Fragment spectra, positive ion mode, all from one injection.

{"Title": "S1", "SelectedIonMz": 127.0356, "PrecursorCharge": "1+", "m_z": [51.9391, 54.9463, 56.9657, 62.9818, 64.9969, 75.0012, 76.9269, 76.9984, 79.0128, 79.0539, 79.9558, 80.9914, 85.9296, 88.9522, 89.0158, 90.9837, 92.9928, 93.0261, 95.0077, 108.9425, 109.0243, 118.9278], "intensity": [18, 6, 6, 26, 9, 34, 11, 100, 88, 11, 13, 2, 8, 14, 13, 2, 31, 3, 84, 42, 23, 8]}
Likely magnesium adduct ion: MgC3H7N2O2+. tR 1240 s.

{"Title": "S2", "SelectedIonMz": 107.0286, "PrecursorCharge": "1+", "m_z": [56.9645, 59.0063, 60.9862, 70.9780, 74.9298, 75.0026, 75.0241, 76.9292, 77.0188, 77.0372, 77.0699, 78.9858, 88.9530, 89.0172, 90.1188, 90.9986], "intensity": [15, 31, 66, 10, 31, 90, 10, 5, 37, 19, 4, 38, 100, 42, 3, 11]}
Losses from the precursor: H2O to 89.0172, CH2O to 77.0188, CH4O to 75.0026, C2H6O to 60.9862. tR 1241 s.

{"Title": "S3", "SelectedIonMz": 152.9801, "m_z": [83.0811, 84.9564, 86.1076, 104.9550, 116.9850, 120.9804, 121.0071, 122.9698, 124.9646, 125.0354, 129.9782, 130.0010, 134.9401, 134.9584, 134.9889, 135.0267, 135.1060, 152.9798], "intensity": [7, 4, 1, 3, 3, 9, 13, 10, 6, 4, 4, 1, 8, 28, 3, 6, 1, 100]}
Likely inorganic or metal-containing ion. tR 1242 s.

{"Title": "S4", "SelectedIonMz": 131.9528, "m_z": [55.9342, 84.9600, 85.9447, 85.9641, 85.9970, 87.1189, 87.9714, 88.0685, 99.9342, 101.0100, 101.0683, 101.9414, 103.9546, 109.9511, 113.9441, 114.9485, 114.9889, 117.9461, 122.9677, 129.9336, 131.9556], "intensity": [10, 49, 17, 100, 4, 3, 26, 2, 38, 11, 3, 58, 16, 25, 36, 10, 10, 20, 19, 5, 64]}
Likely inorganic or metal-containing ion. tR 1243 s.

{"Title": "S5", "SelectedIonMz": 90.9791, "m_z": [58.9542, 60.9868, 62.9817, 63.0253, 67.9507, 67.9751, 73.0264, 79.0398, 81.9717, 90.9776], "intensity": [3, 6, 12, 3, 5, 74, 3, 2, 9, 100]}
Likely inorganic or metal-containing ion. tR 1252 s.

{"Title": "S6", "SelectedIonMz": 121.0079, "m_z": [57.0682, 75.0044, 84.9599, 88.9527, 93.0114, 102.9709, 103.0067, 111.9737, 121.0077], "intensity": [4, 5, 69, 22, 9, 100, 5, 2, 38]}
Likely inorganic or metal-containing ion. tR 1253 s.

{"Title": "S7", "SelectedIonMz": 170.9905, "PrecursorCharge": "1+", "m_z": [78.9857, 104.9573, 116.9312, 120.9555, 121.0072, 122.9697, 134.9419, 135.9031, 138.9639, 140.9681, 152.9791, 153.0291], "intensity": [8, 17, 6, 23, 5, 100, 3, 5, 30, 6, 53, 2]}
Likely inorganic or metal-containing ion. tR 1253 s.

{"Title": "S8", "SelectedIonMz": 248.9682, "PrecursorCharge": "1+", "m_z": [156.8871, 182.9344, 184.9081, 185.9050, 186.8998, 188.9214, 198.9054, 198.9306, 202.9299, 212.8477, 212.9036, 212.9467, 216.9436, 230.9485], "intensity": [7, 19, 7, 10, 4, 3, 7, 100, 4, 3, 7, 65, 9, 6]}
Likely inorganic or metal-containing ion. tR 1255 s.

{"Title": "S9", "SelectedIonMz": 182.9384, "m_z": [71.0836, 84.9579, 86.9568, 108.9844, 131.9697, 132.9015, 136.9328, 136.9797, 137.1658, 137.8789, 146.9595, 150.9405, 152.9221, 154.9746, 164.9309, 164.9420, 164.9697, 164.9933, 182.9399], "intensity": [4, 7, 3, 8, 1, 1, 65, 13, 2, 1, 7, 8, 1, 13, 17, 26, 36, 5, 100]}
Likely inorganic or metal-containing ion. tR 1259 s.

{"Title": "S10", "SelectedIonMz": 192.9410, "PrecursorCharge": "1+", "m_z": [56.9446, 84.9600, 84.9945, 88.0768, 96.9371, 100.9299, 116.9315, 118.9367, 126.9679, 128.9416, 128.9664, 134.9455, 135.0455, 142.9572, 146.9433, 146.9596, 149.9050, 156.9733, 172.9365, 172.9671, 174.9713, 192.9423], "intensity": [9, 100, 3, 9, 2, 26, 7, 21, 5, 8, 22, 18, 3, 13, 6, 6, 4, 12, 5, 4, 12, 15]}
Likely inorganic or metal-containing ion. A better scan would help confirm this. tR 1260 s.

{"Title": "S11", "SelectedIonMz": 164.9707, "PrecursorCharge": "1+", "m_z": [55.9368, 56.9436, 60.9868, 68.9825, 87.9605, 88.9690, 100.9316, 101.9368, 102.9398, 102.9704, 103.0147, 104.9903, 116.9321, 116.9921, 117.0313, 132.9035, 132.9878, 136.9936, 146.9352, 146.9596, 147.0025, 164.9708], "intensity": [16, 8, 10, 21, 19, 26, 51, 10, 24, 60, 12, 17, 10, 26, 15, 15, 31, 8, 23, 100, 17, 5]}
Likely inorganic or metal-containing ion. tR 1261 s.

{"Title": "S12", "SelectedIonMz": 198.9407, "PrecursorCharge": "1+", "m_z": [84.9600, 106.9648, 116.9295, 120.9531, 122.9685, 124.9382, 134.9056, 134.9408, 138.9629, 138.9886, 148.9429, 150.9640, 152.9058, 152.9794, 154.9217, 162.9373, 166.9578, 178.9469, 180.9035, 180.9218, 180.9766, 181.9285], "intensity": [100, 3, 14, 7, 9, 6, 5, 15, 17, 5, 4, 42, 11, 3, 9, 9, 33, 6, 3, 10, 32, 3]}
Likely inorganic or metal-containing ion. tR 1262 s.

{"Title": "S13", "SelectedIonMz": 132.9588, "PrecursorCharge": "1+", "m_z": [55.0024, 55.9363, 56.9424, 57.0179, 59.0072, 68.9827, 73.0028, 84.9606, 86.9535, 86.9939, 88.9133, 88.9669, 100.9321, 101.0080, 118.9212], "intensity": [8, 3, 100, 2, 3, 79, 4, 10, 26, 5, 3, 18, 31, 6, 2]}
Likely inorganic or metal-containing ion. tR 1263 s.

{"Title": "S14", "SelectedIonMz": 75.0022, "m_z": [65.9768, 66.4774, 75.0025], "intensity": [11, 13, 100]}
Likely inorganic or metal-containing ion. A better scan would help confirm this. tR 1263 s.

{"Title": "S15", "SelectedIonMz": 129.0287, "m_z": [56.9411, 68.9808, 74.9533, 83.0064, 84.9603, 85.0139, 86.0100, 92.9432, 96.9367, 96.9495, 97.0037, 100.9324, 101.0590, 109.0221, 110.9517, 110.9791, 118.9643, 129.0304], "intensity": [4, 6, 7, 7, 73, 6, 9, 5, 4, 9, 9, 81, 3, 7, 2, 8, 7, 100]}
Likely inorganic or metal-containing ion. tR 1263 s.

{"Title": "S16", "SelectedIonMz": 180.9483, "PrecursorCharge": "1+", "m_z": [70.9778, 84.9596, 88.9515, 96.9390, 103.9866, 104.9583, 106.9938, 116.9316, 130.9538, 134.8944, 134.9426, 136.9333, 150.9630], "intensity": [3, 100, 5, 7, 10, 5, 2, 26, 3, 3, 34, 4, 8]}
Likely inorganic or metal-containing ion. tR 1264 s.

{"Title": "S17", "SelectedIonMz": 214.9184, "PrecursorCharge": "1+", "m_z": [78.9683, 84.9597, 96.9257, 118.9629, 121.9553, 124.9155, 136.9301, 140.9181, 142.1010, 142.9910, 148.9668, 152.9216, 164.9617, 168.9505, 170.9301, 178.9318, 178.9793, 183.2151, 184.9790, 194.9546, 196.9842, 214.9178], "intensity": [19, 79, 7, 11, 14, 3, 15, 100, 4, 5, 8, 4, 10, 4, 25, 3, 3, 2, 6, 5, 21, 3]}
Likely inorganic or metal-containing ion. tR 1264 s.

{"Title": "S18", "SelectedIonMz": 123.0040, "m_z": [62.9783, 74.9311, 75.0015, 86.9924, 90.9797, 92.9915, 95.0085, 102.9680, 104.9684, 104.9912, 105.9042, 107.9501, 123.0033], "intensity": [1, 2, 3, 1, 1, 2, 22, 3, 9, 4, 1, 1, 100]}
Likely inorganic or metal-containing ion. A better scan would help confirm this. tR 1266 s.

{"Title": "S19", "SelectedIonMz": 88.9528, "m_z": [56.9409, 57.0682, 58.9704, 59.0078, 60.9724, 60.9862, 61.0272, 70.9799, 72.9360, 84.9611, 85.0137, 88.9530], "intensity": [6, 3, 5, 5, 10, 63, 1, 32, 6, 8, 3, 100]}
Likely inorganic or metal-containing ion. tR 1266 s.

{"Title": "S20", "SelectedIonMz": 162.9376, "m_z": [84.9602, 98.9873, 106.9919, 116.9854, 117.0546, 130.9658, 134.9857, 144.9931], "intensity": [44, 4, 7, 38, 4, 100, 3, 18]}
Likely inorganic or metal-containing ion. tR 1268 s.

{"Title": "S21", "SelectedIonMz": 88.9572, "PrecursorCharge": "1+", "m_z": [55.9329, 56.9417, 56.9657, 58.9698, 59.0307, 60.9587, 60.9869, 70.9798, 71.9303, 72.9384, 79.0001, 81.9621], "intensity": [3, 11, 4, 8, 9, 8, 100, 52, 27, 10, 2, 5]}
Likely inorganic or metal-containing ion. tR 1271 s.

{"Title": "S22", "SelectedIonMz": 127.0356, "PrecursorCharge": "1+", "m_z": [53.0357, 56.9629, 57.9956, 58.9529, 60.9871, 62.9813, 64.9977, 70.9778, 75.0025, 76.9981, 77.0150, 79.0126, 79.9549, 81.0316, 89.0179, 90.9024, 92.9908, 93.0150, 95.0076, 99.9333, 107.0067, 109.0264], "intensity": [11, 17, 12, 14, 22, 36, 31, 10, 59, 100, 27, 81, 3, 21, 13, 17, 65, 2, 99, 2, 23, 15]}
Likely magnesium adduct ion: MgC3H7N2O2+. tR 1271 s.

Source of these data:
Sample origin: Mus musculus
Mass spectrometer: 6545 Q-TOF LC/MS
Sample: extract: chloroform-methanol-water (1:3:1); latitude and longitude as deposited: 40.00 N, 83.02 W; material: bronchoalveolar lavage fluid; health: ARDS model; treatment: LPS ARDS plus IL10 engineered EVs
Project: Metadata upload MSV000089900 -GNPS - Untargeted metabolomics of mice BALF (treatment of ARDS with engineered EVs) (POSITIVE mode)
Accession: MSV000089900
